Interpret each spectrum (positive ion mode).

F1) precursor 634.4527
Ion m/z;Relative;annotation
71.086;7;C5H11+ (piece *CCCCC)
76.069;3;
81.070;4;C6H9+
85.101;8;C6H13+ (piece *CCCCCC)
89.060;20;C4H9O2+ (piece *CCOCCO)
97.101;4;
105.136;3;
107.085;4;
114.077;3;
121.065;7;C8H9O+
133.086;17;C6H13O3+ (piece *CCOCCOCCO)
165.091;6;C10H13O2+
177.112;10;C8H17O4+ (piece *CCOCCOCCOCCO)
178.144;3;
202.078;100;
203.082;14;
247.206;8;C17H27O+ (piece *CCOc1ccc(CCCCCCCCC)cc1)
291.232;14;C19H31O2+ (piece *CCOCCOc1ccc(CCCCCCCCC)cc1)
311.256;4;
312.262;3;
454.363;5;
491.282;3;
545.758;3;
569.714;3;
617.426;18;C33H61O10+ (NH3 lost)
634.455;19;C33H64NO10+ (precursor)
What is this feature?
Likely Nonoxynol-9, CCCCCCCCCc1ccc(OCCOCCOCCOCCOCCOCCOCCOCCOCCO)cc1 (C33H60O10, [M+NH4]+). Class: Benzene and substituted derivatives. Confidence 0.74. RT = 10.4 min.
Candidates for C33H60O10 [M+NH4]+, with the chance of each: 0.74 Nonoxynol-9, CCCCCCCCCc1ccc(OCCOCCOCCOCCOCCOCCOCCOCCOCCO)cc1; 0.26 something else

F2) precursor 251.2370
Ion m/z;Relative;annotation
55.018;6;C3H3O+
55.054;3;C4H7+
57.033;4;C3H5O+
57.070;7;C4H9+
67.054;9;C5H7+
69.070;17;C5H9+
71.086;5;C5H11+
81.070;18;C6H9+
83.049;5;C5H7O+
83.086;15;C6H11+
93.070;6;C7H9+
95.085;24;C7H11+
97.065;5;C6H9O+
97.101;7;C7H13+
107.086;9;C8H11+
109.101;17;C8H13+
121.101;12;
123.080;7;
123.117;6;C9H15+
135.117;11;C10H15+
149.133;5;C11H17+
153.127;29;C10H17O+ (C7H14 lost)
169.159;21;C11H21O+ (C6H10 lost)
202.078;30;
203.084;4;
233.190;5;
233.226;7;C17H29+ (H2O lost)
251.237;100;C17H31O+ (precursor)
What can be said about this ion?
Ion formula C17H31O+; adduct and structure open. Confidence 1.00. RT = 10.3 min

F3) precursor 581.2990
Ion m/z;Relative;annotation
67.054;4;C5H7+
69.070;6;C5H9+
81.070;13;C6H9+
83.085;3;
95.086;9;C7H11+
97.101;5;C7H13+
107.086;5;C8H11+
109.101;10;C8H13+
111.117;4;C8H15+
117.858;3;
119.086;3;
121.101;7;
123.081;5;
123.117;5;C9H15+
135.117;7;C10H15+
137.133;4;
147.117;5;C11H15+
149.133;4;C11H17+
161.133;6;C12H17+
163.148;5;C12H19+
175.148;5;C13H19+
202.078;100;
203.084;16;
245.226;29;C18H29+
263.237;29;C18H31O+
267.157;4;
337.274;13;C21H37O3+
576.732;3;
What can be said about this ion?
Best ion formula, uncertain: C27H49O11S+. Confidence 0.58. RT = 10.3 min

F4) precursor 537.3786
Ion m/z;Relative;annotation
67.054;8;C5H7+
69.070;5;C5H9+
71.086;4;
81.070;8;C6H9+
83.086;4;C6H11+
95.086;8;C7H11+
97.101;5;C7H13+
109.101;8;C8H13+
111.044;4;C6H7O2+
121.101;8;
123.081;7;
130.127;3;
133.101;6;C10H13+
135.117;8;C10H15+
139.112;5;C9H15O+
145.101;6;C11H13+
163.112;6;C11H15O+
191.106;6;C12H15O2+
202.078;100;
203.081;18;
225.113;3;
227.128;9;C12H19O4+
245.138;9;C12H21O5+
291.229;4;
349.272;4;
363.289;5;C23H39O3+
414.070;3;
537.379;53;C31H53O7+ (precursor)
Best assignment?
Best ion formula, uncertain: C31H53O7+. Confidence 0.51. RT = 10.4 min

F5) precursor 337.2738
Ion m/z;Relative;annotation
55.054;4;C4H7+
67.054;6;C5H7+
69.070;9;C5H9+
81.070;11;C6H9+
83.086;9;C6H11+
93.070;4;C7H9+
95.085;16;C7H11+
97.101;7;C7H13+
107.085;5;C8H11+
109.101;20;C8H13+
111.117;4;C8H15+
121.101;8;
123.081;4;
123.117;10;C9H15+
133.101;3;C10H13+
135.117;6;C10H15+
137.096;3;C9H13O+
137.133;5;C10H17+
138.092;4;
149.133;5;C11H17+
151.112;4;C10H15O+
151.148;4;C11H19+
161.133;3;C12H17+
202.078;28;
203.081;5;
263.237;5;C18H31O+ (C3H6O2 lost)
319.263;6;C21H35O2+ (H2O lost)
337.274;100;C21H37O3+ (precursor)
What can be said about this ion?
Ion formula C21H37O3+; adduct and structure open. Confidence 1.00. RT = 10.3 min

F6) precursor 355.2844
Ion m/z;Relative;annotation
67.054;8;C5H7+
69.070;11;C5H9+
71.086;10;C5H11+
81.070;21;C6H9+
83.086;15;C6H11+
95.085;31;C7H11+
97.065;8;C6H9O+
97.101;12;C7H13+
107.086;8;C8H11+
109.101;28;C8H13+
111.081;8;C7H11O+
121.101;16;
123.117;16;C9H15+
133.101;7;C10H13+
135.117;11;C10H15+
137.133;7;C10H17+
147.117;8;C11H15+
149.133;10;C11H17+
161.133;7;C12H17+
163.148;13;C12H19+
202.078;100;
203.083;13;
245.226;32;C18H29+
263.237;39;C18H31O+ (C3H8O3 lost)
308.900;11;
323.201;12;
337.273;21;C21H37O3+ (H2O lost)
355.285;19;C21H39O4+ (precursor)
What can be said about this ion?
Likely formula C21H38O4 ([M+H]+, ion C21H39O4+). Confidence 0.91. RT = 10.3 min

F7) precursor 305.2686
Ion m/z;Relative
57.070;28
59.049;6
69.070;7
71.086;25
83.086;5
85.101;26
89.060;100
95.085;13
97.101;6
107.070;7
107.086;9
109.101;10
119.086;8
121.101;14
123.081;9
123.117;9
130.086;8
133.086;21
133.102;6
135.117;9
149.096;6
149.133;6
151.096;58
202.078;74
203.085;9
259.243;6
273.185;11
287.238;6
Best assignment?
Small ions: 151.096 C6H15O4+, 133.086 C6H13O3+, 107.070 C4H11O3+, 97.101 C7H13+, 95.085 C7H11+, 89.060 C4H9O2+, 85.101 C6H13+, 83.086 C6H11+, 71.086 C5H11+, 69.070 C5H9+, 59.049 C3H7O+, 57.070 C4H9+. Often a marker: 133.086 (polyethylene glycol unit), 89.060 (polyethylene glycol unit); isomers are possible. No formula scored well. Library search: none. RT = 10.4 min

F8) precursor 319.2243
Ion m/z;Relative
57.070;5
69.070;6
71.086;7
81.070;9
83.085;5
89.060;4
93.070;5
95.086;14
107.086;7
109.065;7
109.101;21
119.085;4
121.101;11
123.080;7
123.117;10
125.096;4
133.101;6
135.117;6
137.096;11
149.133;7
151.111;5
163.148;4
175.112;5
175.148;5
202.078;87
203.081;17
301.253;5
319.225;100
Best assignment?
Best ion formula, uncertain: C18H32NaO3+. Another ion of the same compound would help confirm this. RT = 10.4 min

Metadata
Listed for the study as a whole: Synechococcus, environmental samples
Instrument: Orbitrap Exploris 480
Material: DOM extract with high algal extract (45 ug)
Method: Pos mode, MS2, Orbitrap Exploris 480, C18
Project: DOM Interlab Ring Trial LCMS - Lab 26
Keywords: LCMS, DOM, Algal, Interlab
Accession: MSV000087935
